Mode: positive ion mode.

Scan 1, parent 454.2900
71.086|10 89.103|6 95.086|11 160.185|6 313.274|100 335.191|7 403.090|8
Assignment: Small ions: 95.086 C7H11+, 71.086 C5H11+. No formula scored well. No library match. RT = 364 s

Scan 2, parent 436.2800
67.055|9(C5H7+) 109.101|8(C8H13+) 149.174|6 154.159|7(C10H20N+) 163.206|8 264.269|100(C18H34N+ loss of C3H9O6P) 282.279|49(C18H36NO+ loss of C3H7O5P) 436.283|13(precursor)
Assignment: A weak lead: LPE O-16:2, C21H42NO6P, [M+H]+. RT = 355 s

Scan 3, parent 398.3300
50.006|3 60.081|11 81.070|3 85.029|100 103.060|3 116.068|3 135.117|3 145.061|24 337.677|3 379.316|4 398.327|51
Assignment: Small ions: 145.061 C5H9N2O3+, 85.029 C4H5O2+, 60.081 C3H10N+. No formula scored well. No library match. RT = 364 s

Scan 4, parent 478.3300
67.055|4 71.073|5 81.070|4(C6H9+) 83.086|6(C6H11+) 85.101|4(C6H13+) 86.097|100(C5H12N+) 95.086|5(C7H11+) 109.102|4(C8H13+) 125.000|22(C2H6O4P+) 163.016|30(C5H8O4P+) 169.865|3 181.026|4(C5H10O5P+) 184.073|6(C5H15NO4P+) 231.101|3 292.363|4 337.275|20(C21H37O3+ loss of C3H12NO3P) 419.255|6(C21H40O6P+ loss of C3H9N) 478.331|90(precursor)
Assignment: Probably LPC 16:0, C24H50NO7P, as [M+H-H2O]+. RT = 372 s

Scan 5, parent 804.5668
59.050|100(C3H7O+) 72.081|7 77.883|5 84.045|6 86.096|9 90.940|5 99.000|6 103.076|11(C5H11O2+) 116.923|6 117.091|24(C6H13O2+) 131.070|91(C6H11O3+) 169.927|5 294.725|6 438.142|6 472.558|6 710.761|7
Assignment: Tentative composition C39H82NO15+. RT = 362 s.
Structure candidates for C39H78O15 [M+NH4]+, most likely first: CC(O)COC(C)COC(C)COC(C)COC(C)COC(C)COC(C)COC(C)COC(C)COC(C)COC(C)COC(C)COC(C)C(=O)O (in silico): 11%; CC(O)COC(C)COC(C)COC(C)COC(C)COC(C)COC(C)COC(C)COC(C)COC(C)COC(C)COC(C)COCCC(=O)O: 6%; not listed: 83%

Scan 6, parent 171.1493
55.055|7(C4H7+ loss of C5H12N2O) 71.930|1 72.045|70(C3H6NO+ loss of C6H13N) 83.086|18(C6H11+ loss of C3H8N2O) 89.071|99(C3H9N2O+ loss of C6H10) 89.940|9 92.050|3 93.057|5 93.070|1 107.950|6 116.972|2 125.961|7 130.967|18 148.978|28 171.150|100(precursor)
Assignment: [M+H]+ of C9H18N2O; best candidate, uncertain: 3-Cyclohexyl-1,1-dimethylurea, CN(C)C(=O)NC1CCCCC1. RT = 349 s.
Structure candidates for C9H18N2O [M+H]+, most likely first: 3-Cyclohexyl-1,1-dimethylurea, CN(C)C(=O)NC1CCCCC1: 58%; not listed: 42%

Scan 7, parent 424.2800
84.081|7(C5H10N+) 159.910|5 244.005|4 252.269|100(C17H34N+ loss of C3H9O6P) 253.273|5 270.280|40(C17H36NO+ loss of C3H7O5P) 351.163|9 386.067|5 406.272|9(C20H41NO5P+ loss of H2O) 424.280|18(precursor)
Assignment: C20H43NO6P+; most likely C20H42NO6P as [M+H]+. No structure assigned. RT = 362 s

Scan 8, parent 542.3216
59.050|2 71.073|2 81.070|2 86.097|20(C5H12N+) 90.120|1 95.086|2 98.117|1 104.107|100(C5H14NO+) 105.110|2 146.982|31(C2H5NaO4P+) 337.275|7(C21H37O3+) 483.249|40(C23H41NaO7P+ loss of C3H9N) 484.250|6 542.322|3(precursor)
Assignment: C26H50NNaO7P+; most likely C26H50NO7P as [M+Na]+. No structure assigned. RT = 366 s

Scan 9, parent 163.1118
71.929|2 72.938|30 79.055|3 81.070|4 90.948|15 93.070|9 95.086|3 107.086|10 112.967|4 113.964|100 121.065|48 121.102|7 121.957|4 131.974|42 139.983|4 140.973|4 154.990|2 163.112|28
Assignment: Tentative composition C11H15O+. Some main peaks are unassigned, so the spectrum may be mixed. RT = 351 s

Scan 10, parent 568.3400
60.081|3 86.097|17(C5H12N+) 104.107|11(C5H14NO+) 125.000|6(C2H6O4P+) 146.982|4 184.074|100(C5H15NO4P+) 185.077|3 508.253|1
Assignment: Probably LPC 22:6, C30H50NO7P, as [M+H]+. RT = 357 s

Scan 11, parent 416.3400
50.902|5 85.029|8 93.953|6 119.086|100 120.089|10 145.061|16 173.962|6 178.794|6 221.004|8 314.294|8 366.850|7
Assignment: Small ions: 145.061 C5H9N2O3+, 119.086 C9H11+, 85.029 C4H5O2+. No formula scored well. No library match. RT = 358 s

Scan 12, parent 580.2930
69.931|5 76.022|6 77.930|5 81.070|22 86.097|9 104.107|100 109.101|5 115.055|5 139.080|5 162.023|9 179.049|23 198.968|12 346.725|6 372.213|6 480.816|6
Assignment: Small ions: 104.107 C5H14NO+, 86.097 C5H12N+, 81.070 C6H9+. No formula scored well. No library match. RT = 368 s

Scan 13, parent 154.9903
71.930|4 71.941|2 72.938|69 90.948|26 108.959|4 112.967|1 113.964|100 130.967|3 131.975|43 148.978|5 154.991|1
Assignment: Reads as inorganic or metal-containing ion. RT = 350 s

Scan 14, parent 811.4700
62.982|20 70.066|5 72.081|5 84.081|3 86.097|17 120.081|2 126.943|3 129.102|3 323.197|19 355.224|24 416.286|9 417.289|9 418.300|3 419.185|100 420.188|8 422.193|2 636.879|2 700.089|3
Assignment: Small ions: 86.097 C5H12N+, 70.066 C4H8N+. No formula scored well. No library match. RT = 343 s

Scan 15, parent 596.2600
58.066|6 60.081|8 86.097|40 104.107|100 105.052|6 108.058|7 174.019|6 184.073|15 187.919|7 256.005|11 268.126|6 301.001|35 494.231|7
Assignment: Small ions: 104.107 C5H14NO+, 86.097 C5H12N+, 60.081 C3H10N+, 58.066 C3H8N+. No formula scored well. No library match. RT = 372 s

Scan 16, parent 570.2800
67.055|6(C5H7+) 79.055|8(C6H7+) 81.070|12(C6H9+) 86.097|24(C5H12N+) 93.070|11(C7H9+) 95.085|6(C7H11+) 106.050|8(C3H8NO3+) 125.000|9(C2H6O4P+) 184.074|100(C5H15NO4P+) 185.077|22 186.077|6 282.306|6 312.210|6 385.275|60(C25H37O3+ loss of C3H8NO6P) 469.384|6 534.335|7
Assignment: Tentative composition C28H45NO9P+. This scan alone may not settle the call. RT = 352 s

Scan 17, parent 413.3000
59.982|3 67.926|3 86.054|3 116.034|22(C4H6NO3+) 145.061|100(C5H9N2O3+) 197.772|3 264.729|3 395.291|12(C22H39N2O4+ loss of H2O) 413.304|4(precursor)
Assignment: Tentative composition C22H41N2O5+. This scan alone may not settle the call. RT = 375 s

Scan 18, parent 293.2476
67.055|72(C5H7+) 81.070|100(C6H9+) 91.054|11(C7H7+) 95.049|14(C6H7O+ loss of C13H26O) 95.086|89(C7H11+ loss of C12H22O2) 99.080|14(C6H11O+ loss of C13H22O) 107.086|21(C8H11+ loss of C11H22O2) 109.101|28(C8H13+ loss of C11H20O2) 131.086|13(C10H11+ loss of C9H22O2) 135.117|14(C10H15+ loss of C9H18O2) 145.101|14(C11H13+ loss of C8H20O2) 149.122|12 151.112|22(C10H15O+ loss of C9H18O) 190.050|13 191.144|13(C13H19O+ loss of C6H14O) 261.224|13 270.067|13 293.247|20(precursor)
Assignment: The ion is C19H33O2+. This scan alone may not settle the call. RT = 364 s

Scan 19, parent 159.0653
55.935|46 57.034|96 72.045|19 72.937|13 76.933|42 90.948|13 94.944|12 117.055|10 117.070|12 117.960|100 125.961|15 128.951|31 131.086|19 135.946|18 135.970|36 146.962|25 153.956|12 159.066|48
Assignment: C7H11O4+; most likely C7H10O4 as [M+H]+. No structure assigned. RT = 347 s

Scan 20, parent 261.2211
67.055|21(C5H7+ loss of C13H22O) 79.055|31(C6H7+ loss of C12H22O) 81.070|32(C6H9+ loss of C12H20O) 93.070|60(C7H9+ loss of C11H20O) 95.086|36(C7H11+ loss of C11H18O) 105.070|16(C8H9+ loss of C10H20O) 107.086|40(C8H11+ loss of C10H18O) 119.086|16(C9H11+ loss of C9H18O) 121.102|33(C9H13+ loss of C9H16O) 131.086|9(C10H11+ loss of C8H18O) 135.117|31(C10H15+ loss of C8H14O) 145.101|18(C11H13+ loss of C7H16O) 149.133|21(C11H17+ loss of C7H12O) 161.133|9(C12H17+ loss of C6H12O) 163.148|9(C12H19+ loss of C6H10O) 173.133|16(C13H17+ loss of C5H12O) 243.211|44(C18H27+ loss of H2O) 261.222|100(precursor)
Assignment: A weak lead: FA 18:3, C18H30O2, [M+H-H2O]+. RT = 350 s

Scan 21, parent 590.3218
61.897|5 67.055|10(C5H7+) 71.074|7 79.055|12(C6H7+) 86.097|41(C5H12N+) 104.107|13(C5H14NO+) 105.070|7(C8H9+) 146.982|100(C2H5NaO4P+) 407.254|16(C18H41NaO6P+ loss of C12H9NO) 445.304|8 531.250|27(C27H41NaO7P+ loss of C3H9N)
Assignment: A weak lead: LPC 22:6, C30H50NO7P, [M+Na]+. RT = 353 s

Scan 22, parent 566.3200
67.055|5(C5H7+) 75.965|5 79.055|6(C6H7+) 86.097|53(C5H12N+) 91.055|8(C7H7+) 95.086|5(C7H11+) 104.107|26(C5H14NO+) 146.982|100(C2H5NaO4P+) 226.177|5 316.985|5 383.258|21(C25H35O3+ loss of C3H15NNaO4P) 507.249|37(C25H41NaO7P+ loss of C3H9N) 514.345|5
Assignment: C28H50NNaO7P+; most likely C28H50NO7P as [M+Na]+. No structure assigned. RT = 351 s

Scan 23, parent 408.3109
81.070|3 121.101|3 133.101|4 135.117|3 159.117|4 161.133|4(C12H17+) 213.165|10 223.150|3 231.234|3 243.210|9(C18H27+ loss of C6H15NO4) 285.223|3 319.243|12(C24H31+ loss of H11NO4) 337.254|48(C24H33O+ loss of H9NO3) 338.254|4 355.264|100(C24H35O2+ loss of 2 H2O + NH3) 356.266|9 373.274|35(C24H37O3+ loss of H2O + NH3) 408.308|3(precursor)
Assignment: Tentatively 7alpha-hydroxy-3-oxo-5beta-cholan-24-oate, CC(CCC(=O)O)C1CCC2C3C(O)CC4CC(=O)CCC4(C)C3CCC12C or a related isomer (C24H38O4, [M+NH4]+). Likely class: Steroids and steroid derivatives. RT = 344 s.
Structure candidates for C24H38O4 [M+NH4]+, most likely first: Apocholic acid, CC(CCC(=O)O)C1CCC2=C3CCC4CC(O)CCC4(C)C3CC(O)C21C: 30%; 7alpha-hydroxy-3-oxo-5beta-cholan-24-oate, CC(CCC(=O)O)C1CCC2C3C(O)CC4CC(=O)CCC4(C)C3CCC12C: 12%; not listed: 58%

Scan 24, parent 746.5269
57.034|2 59.050|100(C3H7O+) 59.957|1 67.032|1 70.066|3 71.990|1 72.081|3 84.081|2 86.097|7 103.076|13(C5H11O2+) 117.091|10(C6H13O2+) 129.102|2 131.071|89(C6H11O3+) 132.074|2 136.076|2 175.134|4 189.112|2 190.877|2
Assignment: Tentative composition C36H76NO14+. RT = 348 s

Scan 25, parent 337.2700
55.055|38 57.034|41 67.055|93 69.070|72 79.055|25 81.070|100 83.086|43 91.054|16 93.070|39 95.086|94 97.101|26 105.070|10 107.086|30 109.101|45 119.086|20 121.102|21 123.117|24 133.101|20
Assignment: Small ions: 133.101 C10H13+, 123.117 C9H15+, 121.102 C9H13+, 119.086 C9H11+, 109.101 C8H13+, 107.086 C8H11+, 105.070 C8H9+, 97.101 C7H13+, 95.086 C7H11+, 93.070 C7H9+, 91.054 C7H7+, 83.086 C6H11+, 81.070 C6H9+, 79.055 C6H7+, 69.070 C5H9+, 67.055 C5H7+, 57.034 C3H5O+, 55.055 C4H7+. Tentative formulas, best first: C16H37N2O5+, score 0.11. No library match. RT = 350 s

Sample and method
Sample origin: Mus musculus
Mass spectrometer: Q Exactive
Study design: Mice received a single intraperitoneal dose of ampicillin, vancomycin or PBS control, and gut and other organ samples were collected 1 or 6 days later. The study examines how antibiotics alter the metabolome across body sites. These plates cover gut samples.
Extract: methanol-water (1:1)
Material: colon
Method: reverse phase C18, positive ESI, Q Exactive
Title: ABX 3D Mouse Plates 1-16
